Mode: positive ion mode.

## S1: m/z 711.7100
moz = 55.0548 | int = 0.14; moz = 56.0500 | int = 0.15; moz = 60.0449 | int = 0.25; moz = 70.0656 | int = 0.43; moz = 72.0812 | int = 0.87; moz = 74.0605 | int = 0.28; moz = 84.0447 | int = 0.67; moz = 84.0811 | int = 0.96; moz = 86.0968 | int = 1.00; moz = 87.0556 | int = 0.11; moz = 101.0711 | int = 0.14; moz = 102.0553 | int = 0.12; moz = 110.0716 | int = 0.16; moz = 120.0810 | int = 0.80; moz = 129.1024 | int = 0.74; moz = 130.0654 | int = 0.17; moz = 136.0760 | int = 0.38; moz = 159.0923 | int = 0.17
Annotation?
Fragments with one fitting formula: 159.0923 C10H11N2+, 136.0760 C8H10NO+, 130.0654 C9H8N+, 129.1024 C6H13N2O+, 120.0810 C8H10N+, 110.0716 C5H8N3+, 102.0553 C4H8NO2+, 101.0711 C4H9N2O+, 87.0556 C3H7N2O+, 86.0968 C5H12N+, 84.0811 C5H10N+, 84.0447 C4H6NO+, 74.0605 C3H8NO+, 72.0812 C4H10N+, 70.0656 C4H8N+, 60.0449 C2H6NO+, 56.0500 C3H6N+, 55.0548 C4H7+. Possible markers: 159.0923 (tryptophan immonium), 136.0760 (tyrosine immonium), 130.0654 (indole methylene). Formula: undetermined. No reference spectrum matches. It comes off at 3.8 min.

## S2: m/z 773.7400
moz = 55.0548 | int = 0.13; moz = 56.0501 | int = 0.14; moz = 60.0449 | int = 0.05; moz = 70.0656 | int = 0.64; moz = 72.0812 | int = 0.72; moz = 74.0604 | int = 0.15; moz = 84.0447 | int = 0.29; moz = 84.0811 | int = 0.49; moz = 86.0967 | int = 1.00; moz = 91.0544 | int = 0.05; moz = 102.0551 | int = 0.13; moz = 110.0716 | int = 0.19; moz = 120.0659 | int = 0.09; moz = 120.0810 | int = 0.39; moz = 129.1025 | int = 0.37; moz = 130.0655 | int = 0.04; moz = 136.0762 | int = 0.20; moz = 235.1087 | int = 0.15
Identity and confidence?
Fragments with one fitting formula: 136.0762 C8H10NO+, 129.1025 C6H13N2O+, 120.0810 C8H10N+, 120.0659 C4H10NO3+, 110.0716 C5H8N3+, 102.0551 C4H8NO2+, 86.0967 C5H12N+, 84.0811 C5H10N+, 84.0447 C4H6NO+, 74.0604 C3H8NO+, 72.0812 C4H10N+, 70.0656 C4H8N+, 60.0449 C2H6NO+, 56.0501 C3H6N+, 55.0548 C4H7+. Possible markers: 136.0762 (tyrosine immonium), 120.0810 (phenylalanine immonium), 110.0716 (histidine immonium). Formula: undetermined. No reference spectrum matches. It comes off at 4.3 min.

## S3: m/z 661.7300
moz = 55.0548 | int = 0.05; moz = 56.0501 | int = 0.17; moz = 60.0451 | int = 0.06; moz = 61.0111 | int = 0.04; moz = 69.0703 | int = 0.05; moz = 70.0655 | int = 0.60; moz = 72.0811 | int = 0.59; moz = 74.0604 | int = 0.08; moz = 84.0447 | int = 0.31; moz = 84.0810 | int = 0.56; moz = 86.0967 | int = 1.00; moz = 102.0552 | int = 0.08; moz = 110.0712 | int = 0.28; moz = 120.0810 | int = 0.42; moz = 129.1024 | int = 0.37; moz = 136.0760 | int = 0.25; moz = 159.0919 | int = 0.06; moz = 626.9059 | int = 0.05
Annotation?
Fragments with one fitting formula: 159.0919 C10H11N2+, 136.0760 C8H10NO+, 129.1024 C6H13N2O+, 120.0810 C8H10N+, 110.0712 C5H8N3+, 102.0552 C4H8NO2+, 86.0967 C5H12N+, 84.0810 C5H10N+, 84.0447 C4H6NO+, 74.0604 C3H8NO+, 72.0811 C4H10N+, 70.0655 C4H8N+, 60.0451 C2H6NO+, 56.0501 C3H6N+. Possible markers: 136.0760 (tyrosine immonium), 120.0810 (phenylalanine immonium), 110.0712 (histidine immonium). Formula: undetermined. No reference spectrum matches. It comes off at 4.6 min.

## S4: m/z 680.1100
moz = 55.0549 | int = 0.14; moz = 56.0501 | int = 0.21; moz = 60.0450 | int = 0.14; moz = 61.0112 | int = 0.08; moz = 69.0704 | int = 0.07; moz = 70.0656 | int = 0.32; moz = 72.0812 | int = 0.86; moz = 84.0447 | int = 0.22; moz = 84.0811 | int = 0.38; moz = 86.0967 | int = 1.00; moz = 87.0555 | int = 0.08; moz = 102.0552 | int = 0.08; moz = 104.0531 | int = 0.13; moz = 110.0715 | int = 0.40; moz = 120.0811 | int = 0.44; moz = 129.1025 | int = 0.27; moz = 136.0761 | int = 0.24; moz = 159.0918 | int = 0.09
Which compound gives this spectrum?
Fragments with one fitting formula: 159.0918 C10H11N2+, 136.0761 C8H10NO+, 129.1025 C6H13N2O+, 120.0811 C8H10N+, 110.0715 C5H8N3+, 102.0552 C4H8NO2+, 87.0555 C3H7N2O+, 86.0967 C5H12N+, 84.0811 C5H10N+, 84.0447 C4H6NO+, 72.0812 C4H10N+, 70.0656 C4H8N+, 69.0704 C5H9+, 60.0450 C2H6NO+, 56.0501 C3H6N+, 55.0549 C4H7+. Possible markers: 136.0761 (tyrosine immonium), 120.0811 (phenylalanine immonium), 110.0715 (histidine immonium). Formula: undetermined. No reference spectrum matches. It comes off at 4.6 min.

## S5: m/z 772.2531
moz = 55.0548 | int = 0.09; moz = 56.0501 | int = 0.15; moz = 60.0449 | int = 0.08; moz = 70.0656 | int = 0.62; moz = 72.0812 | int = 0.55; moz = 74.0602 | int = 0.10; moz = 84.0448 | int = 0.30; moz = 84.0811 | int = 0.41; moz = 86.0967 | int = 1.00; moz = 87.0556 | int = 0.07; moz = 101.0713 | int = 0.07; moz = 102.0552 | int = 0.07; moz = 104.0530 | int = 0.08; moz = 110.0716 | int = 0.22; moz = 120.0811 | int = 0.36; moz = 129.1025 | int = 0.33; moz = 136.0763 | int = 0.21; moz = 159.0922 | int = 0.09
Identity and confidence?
Fragments with one fitting formula: 159.0922 C10H11N2+, 136.0763 C8H10NO+, 129.1025 C6H13N2O+, 120.0811 C8H10N+, 110.0716 C5H8N3+, 102.0552 C4H8NO2+, 101.0713 C4H9N2O+, 87.0556 C3H7N2O+, 86.0967 C5H12N+, 84.0811 C5H10N+, 84.0448 C4H6NO+, 74.0602 C3H8NO+, 72.0812 C4H10N+, 70.0656 C4H8N+, 60.0449 C2H6NO+, 56.0501 C3H6N+, 55.0548 C4H7+. Possible markers: 136.0763 (tyrosine immonium), 120.0811 (phenylalanine immonium), 110.0716 (histidine immonium). Formula: undetermined. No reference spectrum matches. It comes off at 4.8 min.

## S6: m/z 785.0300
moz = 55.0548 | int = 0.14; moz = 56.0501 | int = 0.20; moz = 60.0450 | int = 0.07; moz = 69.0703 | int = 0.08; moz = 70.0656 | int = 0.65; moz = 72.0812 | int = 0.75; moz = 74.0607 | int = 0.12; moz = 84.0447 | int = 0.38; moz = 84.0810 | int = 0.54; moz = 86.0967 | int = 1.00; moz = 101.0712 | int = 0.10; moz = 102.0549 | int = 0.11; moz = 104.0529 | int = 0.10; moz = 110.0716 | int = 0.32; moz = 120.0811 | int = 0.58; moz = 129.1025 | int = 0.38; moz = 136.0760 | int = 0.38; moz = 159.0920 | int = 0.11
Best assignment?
Fragments with one fitting formula: 159.0920 C10H11N2+, 136.0760 C8H10NO+, 129.1025 C6H13N2O+, 120.0811 C8H10N+, 110.0716 C5H8N3+, 102.0549 C4H8NO2+, 101.0712 C4H9N2O+, 86.0967 C5H12N+, 84.0810 C5H10N+, 84.0447 C4H6NO+, 74.0607 C3H8NO+, 72.0812 C4H10N+, 70.0656 C4H8N+, 69.0703 C5H9+, 60.0450 C2H6NO+, 56.0501 C3H6N+, 55.0548 C4H7+. Possible markers: 136.0760 (tyrosine immonium), 120.0811 (phenylalanine immonium), 110.0716 (histidine immonium). Formula: undetermined. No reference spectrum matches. It comes off at 5.0 min.

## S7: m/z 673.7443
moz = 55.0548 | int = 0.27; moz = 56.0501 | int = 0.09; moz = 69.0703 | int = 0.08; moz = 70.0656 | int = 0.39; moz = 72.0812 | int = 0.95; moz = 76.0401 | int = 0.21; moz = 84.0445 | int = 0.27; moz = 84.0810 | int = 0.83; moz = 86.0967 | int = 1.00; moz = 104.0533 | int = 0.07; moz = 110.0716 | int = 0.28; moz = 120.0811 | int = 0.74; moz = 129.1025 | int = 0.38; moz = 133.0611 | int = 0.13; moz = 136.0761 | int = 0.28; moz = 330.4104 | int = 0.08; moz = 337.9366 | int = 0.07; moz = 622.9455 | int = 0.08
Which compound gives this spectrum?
Fragments with one fitting formula: 136.0761 C8H10NO+, 129.1025 C6H13N2O+, 120.0811 C8H10N+, 110.0716 C5H8N3+, 86.0967 C5H12N+, 84.0810 C5H10N+, 84.0445 C4H6NO+, 76.0401 C2H6NO2+, 72.0812 C4H10N+, 70.0656 C4H8N+, 69.0703 C5H9+, 56.0501 C3H6N+, 55.0548 C4H7+. Possible markers: 136.0761 (tyrosine immonium), 120.0811 (phenylalanine immonium), 110.0716 (histidine immonium). Formula: undetermined. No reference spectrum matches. It comes off at 6.1 min.

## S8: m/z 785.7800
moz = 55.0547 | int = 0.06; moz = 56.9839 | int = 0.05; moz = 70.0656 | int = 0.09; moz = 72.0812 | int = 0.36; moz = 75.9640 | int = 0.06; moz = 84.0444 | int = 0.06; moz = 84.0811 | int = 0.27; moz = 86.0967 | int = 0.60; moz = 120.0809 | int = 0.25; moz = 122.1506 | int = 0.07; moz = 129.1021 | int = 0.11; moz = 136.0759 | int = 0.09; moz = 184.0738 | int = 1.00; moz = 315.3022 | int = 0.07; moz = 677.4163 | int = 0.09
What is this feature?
Fragments with one fitting formula: 136.0759 C8H10NO+, 120.0809 C8H10N+, 86.0967 C5H12N+, 84.0811 C5H10N+, 84.0444 C4H6NO+, 72.0812 C4H10N+, 70.0656 C4H8N+, 55.0547 C4H7+. Possible markers: 120.0809 (phenylalanine immonium), 84.0811 (lysine or pipecolate immonium). Formula: undetermined. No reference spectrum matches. It comes off at 6.7 min.

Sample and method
Source: Mus musculus
MS platform: Q Exactive
Material: ileum
Extract: methanol-water (1:1)
Method: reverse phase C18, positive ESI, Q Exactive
Study: ABX 3D Mouse Plates 1-16
